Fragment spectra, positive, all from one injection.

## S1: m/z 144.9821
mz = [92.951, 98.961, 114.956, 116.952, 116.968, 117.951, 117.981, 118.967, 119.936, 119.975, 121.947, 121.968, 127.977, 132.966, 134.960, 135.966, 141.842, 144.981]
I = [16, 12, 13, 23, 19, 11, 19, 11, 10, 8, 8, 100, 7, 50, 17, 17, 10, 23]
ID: Ion formula probably C5H2N2NaS+. This scan alone may not settle the call. Some main peaks are unassigned, so the spectrum may be mixed. Retention time: 10.0 min.

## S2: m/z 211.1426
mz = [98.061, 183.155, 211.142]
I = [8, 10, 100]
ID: Composition C11H19N2O2+; not identified further. This scan alone may not settle the call. Retention time: 8.1 min.

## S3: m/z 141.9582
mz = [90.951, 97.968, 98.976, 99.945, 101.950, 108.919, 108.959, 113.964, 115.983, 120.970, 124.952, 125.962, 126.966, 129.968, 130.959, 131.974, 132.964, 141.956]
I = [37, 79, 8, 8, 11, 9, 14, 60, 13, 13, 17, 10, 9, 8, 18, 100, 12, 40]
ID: Reads as inorganic or metal-containing ion. Retention time: 10.0 min.

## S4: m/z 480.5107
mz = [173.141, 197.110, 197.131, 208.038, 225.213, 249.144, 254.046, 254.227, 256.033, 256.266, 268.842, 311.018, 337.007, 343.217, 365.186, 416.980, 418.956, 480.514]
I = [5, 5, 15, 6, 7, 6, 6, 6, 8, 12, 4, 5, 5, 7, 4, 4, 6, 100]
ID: Ion formula probably C32H66NO+. This scan alone may not settle the call. Retention time: 8.9 min.

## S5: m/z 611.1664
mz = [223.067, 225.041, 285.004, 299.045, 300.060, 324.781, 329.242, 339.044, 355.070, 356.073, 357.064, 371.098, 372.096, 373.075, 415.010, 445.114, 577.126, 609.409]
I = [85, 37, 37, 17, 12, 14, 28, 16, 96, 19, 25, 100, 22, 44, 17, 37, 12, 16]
ann = ["", "", "", "", "", "", "", "", "", "", "", "", "", "", "", "", "C20H22N10O9P+", ""]
ID: Ion formula probably C21H28N10O10P+. This spectrum alone may not be enough to confirm it. Retention time: 8.2 min.

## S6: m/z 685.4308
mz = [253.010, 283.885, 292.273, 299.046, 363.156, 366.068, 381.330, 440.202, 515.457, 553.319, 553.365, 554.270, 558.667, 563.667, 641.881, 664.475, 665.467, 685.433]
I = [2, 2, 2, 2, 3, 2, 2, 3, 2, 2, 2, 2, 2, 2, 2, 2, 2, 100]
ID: Ion formula probably C42H63NaO4P+. Another ion of the same compound would help confirm this. Retention time: 9.1 min.

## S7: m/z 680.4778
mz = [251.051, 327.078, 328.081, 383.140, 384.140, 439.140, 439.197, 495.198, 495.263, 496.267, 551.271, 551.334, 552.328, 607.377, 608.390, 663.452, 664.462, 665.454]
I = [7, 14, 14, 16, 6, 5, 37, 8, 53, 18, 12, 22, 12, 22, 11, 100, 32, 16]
ann = ["", "", "", "C22H24O4P+", "", "", "", "", "C30H40O4P+", "", "", "", "C33H47NO4P+", "", "C37H55NO4P+", "C42H64O4P+", "", ""]
ID: Likely Tris(2,4-di-tert-butylphenyl)phosphate, CC(C)(C)c1ccc(OP(=O)(Oc2ccc(C(C)(C)C)cc2C(C)(C)C)Oc2ccc(C(C)(C)C)cc2C(C)(C)C)c(C(C)(C)C)c1 (C42H63O4P, [M+NH4]+). Likely class: Organic phosphoric acids and derivatives. Retention time: 9.1 min.
Chance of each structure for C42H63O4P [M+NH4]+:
- Tris(2,4-di-tert-butylphenyl)phosphate, CC(C)(C)c1ccc(OP(=O)(Oc2ccc(C(C)(C)C)cc2C(C)(C)C)Oc2ccc(C(C)(C)C)cc2C(C)(C)C)c(C(C)(C)C)c1 0.78
- not listed 0.22

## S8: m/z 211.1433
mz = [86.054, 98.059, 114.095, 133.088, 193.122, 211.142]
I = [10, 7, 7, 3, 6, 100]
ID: Ion formula probably C11H19N2O2+. Retention time: 9.1 min.

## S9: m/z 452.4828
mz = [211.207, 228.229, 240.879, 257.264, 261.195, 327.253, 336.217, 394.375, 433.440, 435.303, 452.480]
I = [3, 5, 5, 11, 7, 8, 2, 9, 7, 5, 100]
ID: Ion formula probably C30H62NO+. This scan alone may not settle the call. Retention time: 9.2 min.

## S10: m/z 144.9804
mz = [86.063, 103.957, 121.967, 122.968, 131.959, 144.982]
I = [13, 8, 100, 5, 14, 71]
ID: Reads as inorganic or metal-containing ion. Retention time: 8.9 min.

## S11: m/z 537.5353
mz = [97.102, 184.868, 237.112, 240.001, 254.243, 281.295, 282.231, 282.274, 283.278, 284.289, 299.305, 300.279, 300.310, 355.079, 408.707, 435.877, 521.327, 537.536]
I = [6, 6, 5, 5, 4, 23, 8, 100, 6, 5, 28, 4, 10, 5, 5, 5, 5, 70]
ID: Composition C34H69N2O2+; not identified further. This scan alone may not settle the call. Retention time: 8.4 min.

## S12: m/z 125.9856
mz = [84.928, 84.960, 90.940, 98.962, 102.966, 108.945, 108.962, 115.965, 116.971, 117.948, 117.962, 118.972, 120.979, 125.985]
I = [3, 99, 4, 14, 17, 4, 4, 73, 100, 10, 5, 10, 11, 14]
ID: Reads as inorganic or metal-containing ion. Retention time: 10.0 min.

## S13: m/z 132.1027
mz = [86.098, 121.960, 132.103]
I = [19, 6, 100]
ann = ["C5H12N+", "", "precursor"]
ID: C6H14NO2+; most likely C6H13NO2 as [M+H]+. No structure assigned. This scan alone may not settle the call. Retention time: 8.0 min.
Chance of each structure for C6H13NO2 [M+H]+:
- Isoleucine, CCC(C)C(N)C(=O)O 0.21
- Leucine, CC(C)CC(N)C(=O)O 0.03
- not listed 0.76

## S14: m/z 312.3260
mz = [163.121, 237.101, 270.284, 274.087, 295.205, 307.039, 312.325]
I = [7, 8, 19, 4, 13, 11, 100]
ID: Ion formula probably C20H42NO+. This scan alone may not settle the call. Retention time: 8.2 min.

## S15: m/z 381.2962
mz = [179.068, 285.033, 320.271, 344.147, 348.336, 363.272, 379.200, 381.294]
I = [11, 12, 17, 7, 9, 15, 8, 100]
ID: Composition C21H42NaO4+; not identified further. Another ion of the same compound would help confirm this. Retention time: 8.0 min.

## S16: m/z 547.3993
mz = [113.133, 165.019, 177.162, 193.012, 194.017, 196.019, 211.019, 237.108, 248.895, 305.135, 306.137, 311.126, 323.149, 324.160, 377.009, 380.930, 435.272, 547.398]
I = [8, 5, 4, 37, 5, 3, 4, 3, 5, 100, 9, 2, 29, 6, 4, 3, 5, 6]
ann = ["C8H17+", "C8H5O4+", "", "C9H5O5+", "", "", "", "", "", "C17H21O5+", "", "", "C17H23O6+", "", "", "", "C25H39O6+", "precursor"]
ID: C33H55O6+; most likely C33H54O6 as [M+H]+. No structure assigned. Retention time: 9.9 min.
Chance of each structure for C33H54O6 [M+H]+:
- Tris(2-ethylhexyl)trimellitate, CCCCC(CC)COC(=O)c1ccc(C(=O)OCC(CC)CCCC)c(C(=O)OCC(CC)CCCC)c1 0.27
- trioctyl benzene-1,2,4-tricarboxylate, CCCCCCCCOC(=O)c1ccc(C(=O)OCCCCCCCC)c(C(=O)OCCCCCCCC)c1 0.19
- tris(6-methylheptyl) benzene-1,2,4-tricarboxylate, CC(C)CCCCCOC(=O)c1ccc(C(=O)OCCCCCC(C)C)c(C(=O)OCCCCCC(C)C)c1 0.05
- trioctan-2-yl benzene-1,2,4-tricarboxylate, CCCCCCC(C)OC(=O)c1ccc(C(=O)OC(C)CCCCCC)c(C(=O)OC(C)CCCCCC)c1 0.04
- not listed 0.45

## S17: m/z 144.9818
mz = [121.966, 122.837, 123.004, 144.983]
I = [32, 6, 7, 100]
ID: Composition C5H2N2NaS+; not identified further. This scan alone may not settle the call. Retention time: 8.1 min.

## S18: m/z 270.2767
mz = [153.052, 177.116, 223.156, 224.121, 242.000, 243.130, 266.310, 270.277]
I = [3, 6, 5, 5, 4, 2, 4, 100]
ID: Ion formula probably C17H36NO+. This scan alone may not settle the call. Retention time: 8.9 min.

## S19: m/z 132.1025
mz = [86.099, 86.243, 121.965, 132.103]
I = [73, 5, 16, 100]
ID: Composition C6H14NO2+; not identified further. This scan alone may not settle the call. Retention time: 8.1 min.

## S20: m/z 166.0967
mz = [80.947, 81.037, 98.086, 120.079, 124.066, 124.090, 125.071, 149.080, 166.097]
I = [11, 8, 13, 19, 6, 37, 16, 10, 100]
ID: Composition C8H12N3O+; not identified further. This scan alone may not settle the call. Retention time: 9.9 min.

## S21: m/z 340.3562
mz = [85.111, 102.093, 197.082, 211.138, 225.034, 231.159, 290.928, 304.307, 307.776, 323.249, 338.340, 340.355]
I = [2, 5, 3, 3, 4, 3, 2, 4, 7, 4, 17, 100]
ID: Composition C22H46NO+; not identified further. This scan alone may not settle the call. Retention time: 9.0 min.

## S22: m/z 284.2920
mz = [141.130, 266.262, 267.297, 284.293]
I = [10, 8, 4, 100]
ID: Ion formula probably C18H38NO+. Retention time: 8.4 min.

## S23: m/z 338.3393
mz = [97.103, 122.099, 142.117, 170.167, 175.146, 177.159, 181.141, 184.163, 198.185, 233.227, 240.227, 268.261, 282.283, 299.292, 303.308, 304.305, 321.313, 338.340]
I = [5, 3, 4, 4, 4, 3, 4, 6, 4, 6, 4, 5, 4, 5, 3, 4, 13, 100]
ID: Ion formula probably C22H44NO+. Retention time: 8.5 min.

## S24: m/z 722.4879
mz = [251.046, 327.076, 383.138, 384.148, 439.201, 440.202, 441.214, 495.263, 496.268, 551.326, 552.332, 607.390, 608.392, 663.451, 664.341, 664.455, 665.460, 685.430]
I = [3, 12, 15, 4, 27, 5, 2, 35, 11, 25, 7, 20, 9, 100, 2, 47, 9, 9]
ann = ["", "C18H16O4P+", "", "", "C26H32O4P+", "", "", "C30H40O4P+", "", "C34H48O4P+", "", "C38H56O4P+", "", "C42H64O4P+", "", "", "", ""]
ID: Ion formula probably C44H69NO5P+. Retention time: 9.1 min.

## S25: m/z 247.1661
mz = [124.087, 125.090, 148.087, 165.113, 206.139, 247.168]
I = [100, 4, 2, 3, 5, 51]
ann = ["C6H10N3+", "", "", "", "C10H16N5+", "precursor"]
ID: Ion formula probably C12H19N6+. This scan alone may not settle the call. Retention time: 9.9 min.

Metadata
Source: Staphylococcus hominis
Instrument: maXis
This injection: extract: methanol; medium: Tryptic Soy Broth; setting: healthy human skin isolate; material: bacterial culture supernatant extract
Title: Staphylococcus healthy skin isolates
